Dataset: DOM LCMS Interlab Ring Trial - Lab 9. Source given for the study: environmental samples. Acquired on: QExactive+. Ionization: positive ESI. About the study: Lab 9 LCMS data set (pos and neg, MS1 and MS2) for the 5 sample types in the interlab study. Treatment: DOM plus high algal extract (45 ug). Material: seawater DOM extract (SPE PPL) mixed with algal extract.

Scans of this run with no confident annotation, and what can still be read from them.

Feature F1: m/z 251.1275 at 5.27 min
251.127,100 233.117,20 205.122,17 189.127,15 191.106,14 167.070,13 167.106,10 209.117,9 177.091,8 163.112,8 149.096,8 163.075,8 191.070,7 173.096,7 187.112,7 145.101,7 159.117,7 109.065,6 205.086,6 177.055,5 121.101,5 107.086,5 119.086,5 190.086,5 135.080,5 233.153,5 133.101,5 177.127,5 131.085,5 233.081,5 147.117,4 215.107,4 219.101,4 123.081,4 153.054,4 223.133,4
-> C14H19O4+; most likely C14H18O4 as [M+H]+. No structure assigned. This scan alone may not settle the call.
Peak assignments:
251.127 precursor
233.117 C14H17O3+ loss of H2O
223.133 C13H19O3+ loss of CO
219.101 C13H15O3+ loss of CH4O
215.107 C14H15O2+ loss of 2 H2O
209.117 C12H17O3+ loss of C2H2O
205.122 C13H17O2+ loss of CH2O2
205.086 C12H13O3+ loss of C2H6O
191.106 C12H15O2+ loss of C2H4O2
191.070 C11H11O3+ loss of C3H8O
189.127 C13H17O+ loss of CH2O3
187.112 C13H15O+ loss of CH2O2 + H2O
177.127 C12H17O+ loss of C2H2O3
177.091 C11H13O2+ loss of C3H6O2
177.055 C10H9O3+ loss of C4H10O
173.096 C12H13O+ loss of C2H6O3
167.106 C10H15O2+ loss of C4H4O2
167.070 C9H11O3+ loss of C5H8O
163.112 C11H15O+ loss of C3H4O3
163.075 C10H11O2+ loss of C4H8O2
159.117 C12H15+ loss of C2H4O4
153.054 C8H9O3+ loss of C6H10O
149.096 C10H13O+
147.117 C11H15+
145.101 C11H13+
135.080 C9H11O+
133.101 C10H13+
131.085 C10H11+
123.081 C8H11O+
121.101 C9H13+
119.086 C9H11+
109.065 C7H9O+
107.086 C8H11+

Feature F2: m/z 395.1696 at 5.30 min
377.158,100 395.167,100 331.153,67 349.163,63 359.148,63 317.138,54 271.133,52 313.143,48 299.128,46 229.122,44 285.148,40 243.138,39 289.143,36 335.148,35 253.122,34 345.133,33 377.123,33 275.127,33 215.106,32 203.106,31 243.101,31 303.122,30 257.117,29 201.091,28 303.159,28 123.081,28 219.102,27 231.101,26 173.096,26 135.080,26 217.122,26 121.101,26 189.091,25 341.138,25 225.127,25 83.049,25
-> Mass differences fit C6H12O6 to 215.106. Fragments with one fitting formula: 173.096 C12H13O+, 135.080 C9H11O+, 123.081 C8H11O+, 121.101 C9H13+, 83.049 C5H7O+. Formula: undetermined. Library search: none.

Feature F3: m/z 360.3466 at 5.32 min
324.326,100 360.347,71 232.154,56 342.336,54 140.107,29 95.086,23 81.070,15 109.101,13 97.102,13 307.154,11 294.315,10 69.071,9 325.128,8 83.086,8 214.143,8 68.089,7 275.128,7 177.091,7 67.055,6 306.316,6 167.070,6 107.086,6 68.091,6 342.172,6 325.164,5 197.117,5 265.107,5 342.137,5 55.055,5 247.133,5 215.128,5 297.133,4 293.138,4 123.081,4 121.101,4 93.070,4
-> Mass differences fit H2O to 342.336, 2 H2O to 324.326. Fragments with one fitting formula: 140.107 C8H14NO+, 109.101 C8H13+, 107.086 C8H11+, 97.102 C7H13+, 95.086 C7H11+, 83.086 C6H11+, 81.070 C6H9+. Formula: undetermined. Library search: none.

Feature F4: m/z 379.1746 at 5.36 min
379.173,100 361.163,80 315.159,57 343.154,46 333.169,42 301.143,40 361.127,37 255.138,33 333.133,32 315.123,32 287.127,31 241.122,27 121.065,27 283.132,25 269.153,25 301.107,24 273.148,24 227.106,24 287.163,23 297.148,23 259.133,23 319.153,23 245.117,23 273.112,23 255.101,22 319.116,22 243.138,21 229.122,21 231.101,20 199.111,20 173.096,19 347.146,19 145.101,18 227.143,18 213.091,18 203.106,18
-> Mass differences fit 2 H2O to 343.154, CH2O2 to 333.169, C2H6O to 333.133, CH2O2 + H2O to 315.159. Fragments with one fitting formula: 173.096 C12H13O+, 121.065 C8H9O+. Formula: undetermined. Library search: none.

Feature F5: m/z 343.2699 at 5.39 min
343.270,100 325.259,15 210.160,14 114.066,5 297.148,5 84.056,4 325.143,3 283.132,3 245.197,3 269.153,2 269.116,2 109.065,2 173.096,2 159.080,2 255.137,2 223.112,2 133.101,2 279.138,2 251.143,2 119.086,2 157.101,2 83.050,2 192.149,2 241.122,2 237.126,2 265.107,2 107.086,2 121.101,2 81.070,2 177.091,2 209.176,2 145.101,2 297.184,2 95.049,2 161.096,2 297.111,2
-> Mass differences fit H2O to 325.259. Fragments with one fitting formula: 133.101 C10H13+, 121.101 C9H13+, 119.086 C9H11+, 114.066 C4H8N3O+, 109.065 C7H9O+, 107.086 C8H11+, 95.049 C6H7O+, 84.056 C3H6N3+, 83.050 C5H7O+, 81.070 C6H9+. Formula: undetermined. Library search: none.

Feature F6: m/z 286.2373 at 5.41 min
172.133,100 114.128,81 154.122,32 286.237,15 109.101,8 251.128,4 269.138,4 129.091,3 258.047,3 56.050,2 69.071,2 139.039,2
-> C16H32NO3+; most likely C16H31NO3 as [M+H]+. No structure assigned.
Peak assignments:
286.237 precursor
172.133 C9H18NO2+
154.122 C9H16NO+
114.128 C7H16N+
109.101 C8H13+

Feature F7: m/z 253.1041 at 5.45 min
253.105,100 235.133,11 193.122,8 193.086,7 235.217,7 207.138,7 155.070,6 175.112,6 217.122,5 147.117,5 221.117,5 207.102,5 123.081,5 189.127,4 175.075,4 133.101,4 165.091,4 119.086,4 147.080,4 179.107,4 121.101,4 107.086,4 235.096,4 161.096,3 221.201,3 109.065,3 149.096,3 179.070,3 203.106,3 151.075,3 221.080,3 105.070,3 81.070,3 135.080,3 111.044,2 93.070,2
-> C11H18NaO5+; most likely C11H18O5 as [M+Na]+. No structure assigned. Another ion of the same compound would help confirm this.
Peak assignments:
253.105 precursor
193.086 C11H13O3+ loss of H5NaO2
179.107 C11H15O2+ loss of H3NaO3
179.070 C10H11O3+ loss of CH7NaO2
175.075 C11H11O2+ loss of H7NaO3
165.091 C10H13O2+ loss of CH5NaO3
161.096 C11H13O+ loss of H5NaO4
155.070 C8H11O3+ loss of C3H7NaO2
151.075 C9H11O2+
149.096 C10H13O+
147.080 C10H11O+
135.080 C9H11O+
133.101 C10H13+
123.081 C8H11O+
121.101 C9H13+
119.086 C9H11+
111.044 C6H7O2+
109.065 C7H9O+
107.086 C8H11+
105.070 C8H9+
93.070 C7H9+
81.070 C6H9+

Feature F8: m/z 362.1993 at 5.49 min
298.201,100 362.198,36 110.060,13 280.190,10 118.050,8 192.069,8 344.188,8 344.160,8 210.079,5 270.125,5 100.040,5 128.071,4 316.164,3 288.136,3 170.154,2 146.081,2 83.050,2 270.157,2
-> Fragments with one fitting formula: 118.050 C4H8NO3+, 110.060 C6H8NO+. Formula: undetermined. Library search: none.

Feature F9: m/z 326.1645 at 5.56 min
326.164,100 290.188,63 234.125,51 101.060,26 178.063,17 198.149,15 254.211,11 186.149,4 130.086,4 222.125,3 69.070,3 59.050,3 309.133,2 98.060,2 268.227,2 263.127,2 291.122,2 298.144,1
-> Fragments with one fitting formula: 130.086 C6H12NO2+, 101.060 C5H9O2+. Formula: undetermined. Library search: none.

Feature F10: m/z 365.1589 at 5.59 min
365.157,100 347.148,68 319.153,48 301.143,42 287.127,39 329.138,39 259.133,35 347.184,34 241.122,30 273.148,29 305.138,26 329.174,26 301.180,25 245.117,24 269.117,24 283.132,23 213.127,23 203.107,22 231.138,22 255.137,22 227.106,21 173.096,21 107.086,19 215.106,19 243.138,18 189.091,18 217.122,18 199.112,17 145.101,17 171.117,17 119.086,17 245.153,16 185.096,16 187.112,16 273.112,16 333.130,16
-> Mass differences fit C2H4O2 to 305.138, CH2O2 + H2O to 301.143, C6H10O5 to 203.107, C6H12O6 to 185.096. Fragments with one fitting formula: 145.101 C11H13+, 119.086 C9H11+, 107.086 C8H11+. Formula: undetermined. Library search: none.

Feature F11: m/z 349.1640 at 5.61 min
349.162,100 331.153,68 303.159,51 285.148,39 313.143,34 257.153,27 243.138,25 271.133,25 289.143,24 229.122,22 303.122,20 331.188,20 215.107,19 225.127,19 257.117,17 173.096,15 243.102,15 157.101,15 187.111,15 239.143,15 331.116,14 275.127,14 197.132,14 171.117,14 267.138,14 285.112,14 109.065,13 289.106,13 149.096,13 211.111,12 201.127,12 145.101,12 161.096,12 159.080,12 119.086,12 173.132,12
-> Mass differences fit 2 H2O to 313.143, CH2O2 to 303.159, C2H6O to 303.122, CH2O2 + H2O to 285.148. Fragments with one fitting formula: 173.132 C13H17+, 161.096 C11H13O+, 159.080 C11H11O+, 157.101 C12H13+, 145.101 C11H13+, 119.086 C9H11+, 109.065 C7H9O+. Formula: undetermined. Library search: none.

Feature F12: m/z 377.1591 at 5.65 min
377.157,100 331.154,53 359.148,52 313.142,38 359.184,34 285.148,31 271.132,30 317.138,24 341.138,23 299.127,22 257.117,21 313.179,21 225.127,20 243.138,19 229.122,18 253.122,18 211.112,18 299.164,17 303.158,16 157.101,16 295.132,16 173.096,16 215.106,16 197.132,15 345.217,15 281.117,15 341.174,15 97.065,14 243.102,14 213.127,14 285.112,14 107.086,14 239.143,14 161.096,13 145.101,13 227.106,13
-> Mass differences fit C6H10O5 to 215.106. Fragments with one fitting formula: 107.086 C8H11+, 97.065 C6H9O+. Formula: undetermined. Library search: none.

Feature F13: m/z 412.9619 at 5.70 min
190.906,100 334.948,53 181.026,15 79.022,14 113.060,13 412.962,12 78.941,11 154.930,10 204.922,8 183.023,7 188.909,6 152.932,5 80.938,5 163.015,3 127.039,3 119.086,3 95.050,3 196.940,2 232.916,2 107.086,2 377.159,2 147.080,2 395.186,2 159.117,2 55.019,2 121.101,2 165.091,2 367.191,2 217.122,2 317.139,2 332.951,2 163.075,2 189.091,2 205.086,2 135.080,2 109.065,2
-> Reads as inorganic or metal-containing ion.

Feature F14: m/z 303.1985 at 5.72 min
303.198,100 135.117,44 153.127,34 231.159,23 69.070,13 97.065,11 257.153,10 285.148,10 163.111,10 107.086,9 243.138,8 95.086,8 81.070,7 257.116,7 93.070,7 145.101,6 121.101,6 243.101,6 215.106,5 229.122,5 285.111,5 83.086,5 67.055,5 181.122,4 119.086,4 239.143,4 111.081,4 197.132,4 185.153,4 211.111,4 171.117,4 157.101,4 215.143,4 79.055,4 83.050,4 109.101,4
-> Fragments with one fitting formula: 111.081 C7H11O+, 109.101 C8H13+, 97.065 C6H9O+, 95.086 C7H11+, 93.070 C7H9+, 83.086 C6H11+, 83.050 C5H7O+, 81.070 C6H9+, 79.055 C6H7+, 69.070 C5H9+. Formula: undetermined. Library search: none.

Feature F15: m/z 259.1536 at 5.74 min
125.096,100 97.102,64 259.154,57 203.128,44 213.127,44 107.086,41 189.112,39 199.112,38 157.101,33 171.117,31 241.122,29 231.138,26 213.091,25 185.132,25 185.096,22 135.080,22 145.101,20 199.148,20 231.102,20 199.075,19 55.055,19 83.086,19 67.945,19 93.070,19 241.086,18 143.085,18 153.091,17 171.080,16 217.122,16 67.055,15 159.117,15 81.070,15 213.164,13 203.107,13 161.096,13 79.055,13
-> C13H23O5+; most likely C13H22O5 as [M+H]+. No structure assigned. This scan alone may not settle the call.
Peak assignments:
259.154 precursor
203.128 C10H19O4+ loss of C3H4O
189.112 C9H17O4+ loss of C4H6O
171.080 C12H11O+ loss of CH12O4
161.096 C11H13O+ loss of C2H10O4
159.117 C12H15+
157.101 C12H13+
153.091 C9H13O2+
145.101 C11H13+
143.085 C11H11+
135.080 C9H11O+
125.096 C8H13O+
107.086 C8H11+
97.102 C7H13+
93.070 C7H9+
83.086 C6H11+
81.070 C6H9+
79.055 C6H7+
67.055 C5H7+
55.055 C4H7+
